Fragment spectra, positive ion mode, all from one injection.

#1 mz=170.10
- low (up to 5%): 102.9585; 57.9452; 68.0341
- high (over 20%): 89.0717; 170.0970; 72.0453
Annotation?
No confident formula. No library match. tR 29.4 min.

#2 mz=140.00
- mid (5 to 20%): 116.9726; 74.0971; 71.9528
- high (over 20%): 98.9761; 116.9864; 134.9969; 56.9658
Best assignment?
Reads as inorganic or metal-containing ion. tR 29.4 min.

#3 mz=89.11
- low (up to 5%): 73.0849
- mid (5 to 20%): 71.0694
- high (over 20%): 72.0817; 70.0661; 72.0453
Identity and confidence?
By mass alone: 72.0817 C4H10N+. No confident formula. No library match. tR 29.5 min.

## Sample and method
Sample origin: Sphingomonas_sp
Acquired on: Q Exactive
Preparation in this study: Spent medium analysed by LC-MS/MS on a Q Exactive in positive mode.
Material: spent medium
Strain: URHD0057
Treatment: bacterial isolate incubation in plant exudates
Method: Q Exactive, positive mode, LC-MS/MS
Dataset: Avena isolates exudates uptake
Tags: Avena, isolates, exudates, uptake
